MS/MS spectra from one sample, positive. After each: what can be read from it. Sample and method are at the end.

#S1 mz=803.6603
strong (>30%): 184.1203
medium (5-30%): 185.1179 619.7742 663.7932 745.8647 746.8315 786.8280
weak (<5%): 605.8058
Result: Likely the lipid SM 40:1;O3 (C45H91N2O7P, [M+H]+). This scan alone may not settle the call. (p = 0.76). Retention time: 57.3 min.
Peak formulas, by exact mass: 185.1179 = C10H17O3+

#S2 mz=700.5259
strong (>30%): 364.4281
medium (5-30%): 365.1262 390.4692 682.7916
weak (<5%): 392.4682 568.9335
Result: Tentative composition C39H75NO7P+. Much of the strong signal is not assigned to this ion. Retention time: 57.4 min.

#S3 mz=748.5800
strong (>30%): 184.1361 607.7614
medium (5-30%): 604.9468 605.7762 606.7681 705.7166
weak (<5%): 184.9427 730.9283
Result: Tentative composition C41H83NO8P+. This scan alone may not settle the call. Much of the strong signal is not assigned to this ion. Retention time: 57.4 min.

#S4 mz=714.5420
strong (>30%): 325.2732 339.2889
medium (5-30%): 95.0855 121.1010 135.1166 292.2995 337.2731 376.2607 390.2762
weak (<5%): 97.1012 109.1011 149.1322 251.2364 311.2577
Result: Ion C40H77NO7P+, likely [M+H]+ of C40H76NO7P; structure open. Likely class: Glycerophospholipids. (p = 0.99). Retention time: 57.4 min.
Peak formulas, by exact mass: 95.0855 = C7H11+ | 97.1012 = C7H13+ | 109.1011 = C8H13+ | 121.1010 = C9H13+ | 135.1166 = C10H15+ | 292.2995 = C20H38N+ | 325.2732 = C20H37O3+ | 337.2731 = C21H37O3+ | 339.2889 = C21H39O3+

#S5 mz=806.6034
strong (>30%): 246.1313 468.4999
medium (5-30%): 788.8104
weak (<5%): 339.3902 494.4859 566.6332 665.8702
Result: Tentative composition C47H85NO7P+. This scan alone may not settle the call. Retention time: 57.7 min.

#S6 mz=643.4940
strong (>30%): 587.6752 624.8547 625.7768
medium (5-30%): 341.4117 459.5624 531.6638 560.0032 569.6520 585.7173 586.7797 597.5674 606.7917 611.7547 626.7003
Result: Tentative composition C40H67O6+. This scan alone may not settle the call. Retention time: 57.8 min.

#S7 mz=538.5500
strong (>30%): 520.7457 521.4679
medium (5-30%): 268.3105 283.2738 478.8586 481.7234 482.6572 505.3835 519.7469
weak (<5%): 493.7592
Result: Ion formula C35H72NO2+; adduct and structure open. This scan alone may not settle the call. Retention time: 57.8 min.

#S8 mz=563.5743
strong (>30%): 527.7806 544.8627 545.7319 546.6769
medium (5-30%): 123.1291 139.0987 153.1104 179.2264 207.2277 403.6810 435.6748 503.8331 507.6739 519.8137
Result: Ion formula C38H75O2+; adduct and structure open. This scan alone may not settle the call. Retention time: 57.9 min.

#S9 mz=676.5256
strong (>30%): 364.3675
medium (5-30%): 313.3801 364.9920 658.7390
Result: Tentative composition C37H75NO7P+. This scan alone may not settle the call. (p = 0.70). Retention time: 58.0 min.

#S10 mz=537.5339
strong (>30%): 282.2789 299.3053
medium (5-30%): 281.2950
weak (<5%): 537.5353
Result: [M+H]+ of C34H68N2O2; probably N-[2-(hexadecanoylamino)ethyl]hexadecanamide, CCCCCCCCCCCCCCCC(=O)NCCNC(=O)CCCCCCCCCCCCCCC or a near isomer. Likely class: Fatty Acyls. (p = 0.73). Retention time: 58.0 min.
Peak formulas, by exact mass: 281.2950 = C18H37N2+ | 282.2789 = C18H36NO+ | 299.3053 = C18H39N2O+ | 537.5353 = C34H69N2O2+ precursor
Candidates for C34H68N2O2 [M+H]+, with the chance of each: 0.73 N-[2-(hexadecanoylamino)ethyl]hexadecanamide, CCCCCCCCCCCCCCCC(=O)NCCNC(=O)CCCCCCCCCCCCCCC | 0.04 2-hexyl-N-[2-(2-hexyldecanoylamino)ethyl]decanamide, CCCCCCCCC(CCCCCC)C(=O)NCCNC(=O)C(CCCCCC)CCCCCCCC | 0.23 something else

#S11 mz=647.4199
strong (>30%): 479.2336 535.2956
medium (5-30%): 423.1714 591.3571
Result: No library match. Ranked ion formulas (unconfirmed): C30H63O14+, score 0.29. Retention time: 58.0 min.

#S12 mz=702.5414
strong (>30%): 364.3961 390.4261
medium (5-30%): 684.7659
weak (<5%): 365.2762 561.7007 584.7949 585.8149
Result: A weak lead: PE 34:0, C39H78NO8P, [M+H-H2O]+. (p = 0.59). Retention time: 58.1 min.
Peak formulas, by exact mass: 364.3961 = C25H50N+

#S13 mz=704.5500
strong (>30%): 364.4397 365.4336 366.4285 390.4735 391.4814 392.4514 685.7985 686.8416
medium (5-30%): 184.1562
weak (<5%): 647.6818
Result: Tentative composition C39H77NO7P+. What was isolated is the M+2 isotope of that ion. Retention time: 58.2 min.

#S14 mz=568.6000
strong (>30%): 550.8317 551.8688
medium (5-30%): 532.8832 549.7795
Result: Likely inorganic or metal-containing ion. This scan alone may not settle the call. (p = 0.77). Retention time: 58.2 min.

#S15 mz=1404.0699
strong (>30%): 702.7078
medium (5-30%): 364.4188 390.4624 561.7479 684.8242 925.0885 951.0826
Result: Tentative composition C78H153N2O14P2+. This ion alone may not settle the call. Much of the strong signal is not assigned to this ion. Retention time: 58.3 min.

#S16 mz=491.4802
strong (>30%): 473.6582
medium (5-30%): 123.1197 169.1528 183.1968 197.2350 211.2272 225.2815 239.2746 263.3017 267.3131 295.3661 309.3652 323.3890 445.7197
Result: Tentative composition C33H63O2+. This scan alone may not settle the call. Much of the strong signal is not assigned to this ion. Retention time: 58.4 min.

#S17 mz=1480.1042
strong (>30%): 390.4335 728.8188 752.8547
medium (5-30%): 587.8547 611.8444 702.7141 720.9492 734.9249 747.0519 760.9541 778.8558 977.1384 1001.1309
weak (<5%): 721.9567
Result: Tentative composition C84H157N2O14P2+. This ion alone may not settle the call. Much of the strong signal is not assigned to this ion. Retention time: 58.6 min.

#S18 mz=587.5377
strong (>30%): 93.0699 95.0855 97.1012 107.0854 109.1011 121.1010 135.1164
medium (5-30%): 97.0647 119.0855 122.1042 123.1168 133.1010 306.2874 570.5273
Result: Tentative composition C39H71O3+. (p = 0.71). Retention time: 58.6 min.
Peak formulas, by exact mass: 93.0699 = C7H9+ | 95.0855 = C7H11+ | 97.0647 = C6H9O+ | 97.1012 = C7H13+ | 107.0854 = C8H11+ | 109.1011 = C8H13+ | 119.0855 = C9H11+ | 121.1010 = C9H13+ | 123.1168 = C9H15+ | 133.1010 = C10H13+ | 135.1164 = C10H15+

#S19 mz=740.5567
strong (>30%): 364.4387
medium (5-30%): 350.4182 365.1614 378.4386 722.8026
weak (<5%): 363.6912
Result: Ion formula C42H79NO7P+; adduct and structure open. This scan alone may not settle the call. Much of the strong signal is not assigned to this ion. Retention time: 58.7 min.

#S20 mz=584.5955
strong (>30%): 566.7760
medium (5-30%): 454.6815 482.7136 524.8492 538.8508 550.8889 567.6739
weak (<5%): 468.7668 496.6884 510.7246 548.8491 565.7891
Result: Tentative composition C37H78NO3+. This scan alone may not settle the call. Much of the strong signal is not assigned to this ion. Retention time: 58.7 min.

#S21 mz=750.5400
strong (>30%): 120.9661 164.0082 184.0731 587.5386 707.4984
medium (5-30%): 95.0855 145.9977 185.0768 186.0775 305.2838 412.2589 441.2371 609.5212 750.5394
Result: Tentative composition C41H78NNaO7P+. This scan alone may not settle the call. (p = 0.78). Retention time: 58.8 min.
Peak formulas, by exact mass: 95.0855 = C7H11+ | 145.9977 = C2H6NNaO3P+ | 164.0082 = C2H8NNaO4P+ | 609.5212 = C39H70NaO3+ | 707.4984 = C39H73NaO7P+ (C2H5N lost) | 750.5394 = C41H78NNaO7P+ precursor

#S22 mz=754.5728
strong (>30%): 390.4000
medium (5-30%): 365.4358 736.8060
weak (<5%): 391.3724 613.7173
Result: Ion formula C43H81NO7P+; adduct and structure open. This scan alone may not settle the call. Much of the strong signal is not assigned to this ion. Retention time: 59.1 min.

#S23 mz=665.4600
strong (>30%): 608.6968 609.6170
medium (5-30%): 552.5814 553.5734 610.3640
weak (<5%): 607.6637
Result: Tentative composition C42H64O4P+. What was isolated is the M+2 isotope of that ion. Retention time: 59.3 min.

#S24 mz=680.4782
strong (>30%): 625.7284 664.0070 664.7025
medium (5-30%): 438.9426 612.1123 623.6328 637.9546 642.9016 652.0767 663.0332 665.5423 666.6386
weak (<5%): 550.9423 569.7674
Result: Ion formula C42H67NO4P+; adduct and structure open. This ion alone may not settle the call. Much of the strong signal is not assigned to this ion. Retention time: 59.3 min.

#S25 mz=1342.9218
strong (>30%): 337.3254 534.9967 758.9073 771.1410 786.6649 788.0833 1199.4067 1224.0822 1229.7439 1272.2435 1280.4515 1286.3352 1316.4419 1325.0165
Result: Ion formula C84H130NO8P2+; adduct and structure open. This ion alone may not settle the call. Much of the strong signal is not assigned to this ion. Retention time: 59.3 min.

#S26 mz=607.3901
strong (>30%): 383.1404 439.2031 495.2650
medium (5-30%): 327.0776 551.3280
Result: Ion C38H56O4P+, likely [M+H]+ of C38H55O4P; structure open. Likely class: Organic phosphoric acids and derivatives. (p = 0.88). Retention time: 59.3 min.
Peak formulas, by exact mass: 383.1404 = C22H24O4P+ | 439.2031 = C26H32O4P+ | 495.2650 = C30H40O4P+ | 551.3280 = C34H48O4P+ (C4H8 lost)
Candidates for C38H55O4P [M+H]+, with the chance of each: 0.16 CC(C)(C)c1ccc(OP(=O)(Oc2ccc(C(C)(C)C)cc2C(C)(C)C)Oc2ccc(C(C)(C)C)cc2C(C)(C)C)cc1 (in silico) | 0.04 (2-tert-butylphenyl) bis(2,4-ditert-butylphenyl) phosphate, CC(C)(C)c1ccc(OP(=O)(Oc2ccccc2C(C)(C)C)Oc2ccc(C(C)(C)C)cc2C(C)(C)C)c(C(C)(C)C)c1 | 0.80 something else

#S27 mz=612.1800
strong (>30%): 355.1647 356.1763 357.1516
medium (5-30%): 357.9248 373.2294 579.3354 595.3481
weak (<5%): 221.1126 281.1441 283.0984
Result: Likely siloxane background ion. This scan alone may not settle the call. (p = 0.92). Retention time: 59.4 min.

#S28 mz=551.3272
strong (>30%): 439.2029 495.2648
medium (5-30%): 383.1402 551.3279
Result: Ion C34H48O4P+, likely [M+H]+ of C34H47O4P; structure open. (p = 0.75). Retention time: 59.4 min.
Peak formulas, by exact mass: 383.1402 = C22H24O4P+ | 439.2029 = C26H32O4P+ | 495.2648 = C30H40O4P+ (C4H8 lost) | 551.3279 = C34H48O4P+ precursor
Candidates for C34H47O4P [M+H]+, with the chance of each: 0.28 bis(2,4-ditert-butylphenyl) phenyl phosphate, CC(C)(C)c1ccc(OP(=O)(Oc2ccccc2)Oc2ccc(C(C)(C)C)cc2C(C)(C)C)c(C(C)(C)C)c1 | 0.03 CC(C)(C)c1ccc(OP(=O)(Oc2ccc(C(C)(C)C)cc2)Oc2ccc(C(C)(C)C)cc2C(C)(C)C)cc1 (in silico) | 0.69 something else

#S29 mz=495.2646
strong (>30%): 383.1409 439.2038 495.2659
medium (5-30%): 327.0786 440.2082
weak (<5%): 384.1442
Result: Tentatively tris(4-tert-butylphenyl) phosphate, CC(C)(C)c1ccc(OP(=O)(Oc2ccc(C(C)(C)C)cc2)Oc2ccc(C(C)(C)C)cc2)cc1 (C30H39O4P, [M+H]+). Likely class: Organic phosphoric acids and derivatives. (p = 0.54). Retention time: 59.4 min.
Peak formulas, by exact mass: 327.0786 = C18H16O4P+ | 383.1409 = C22H24O4P+ | 439.2038 = C26H32O4P+ (C4H8 lost) | 495.2659 = C30H40O4P+ precursor
Candidates for C30H39O4P [M+H]+, with the chance of each: 0.54 tris(4-tert-butylphenyl) phosphate, CC(C)(C)c1ccc(OP(=O)(Oc2ccc(C(C)(C)C)cc2)Oc2ccc(C(C)(C)C)cc2)cc1 | 0.09 Tris(tert-butylphenyl) phosphate, CC(C)(C)c1ccccc1OP(=O)(Oc1ccccc1C(C)(C)C)Oc1ccccc1C(C)(C)C | 0.06 tris[4-(2-methylpropyl)phenyl] phosphate, CC(C)Cc1ccc(OP(=O)(Oc2ccc(CC(C)C)cc2)Oc2ccc(CC(C)C)cc2)cc1 | 0.31 something else

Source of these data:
Sample origin: Homo sapiens
Instrument: LTQ Orbitrap Velos
Preparation in this study: MPLEx chloroform/methanol extraction of cell monolayers; lipid (organic) phase analysed by LC-MS/MS on an LTQ Orbitrap Velos, positive mode, HSS T3 column.
Time: 36 h
Material: primary human airway epithelial cells
Method: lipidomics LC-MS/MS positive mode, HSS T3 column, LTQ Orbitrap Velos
Treatment: mock infection
Data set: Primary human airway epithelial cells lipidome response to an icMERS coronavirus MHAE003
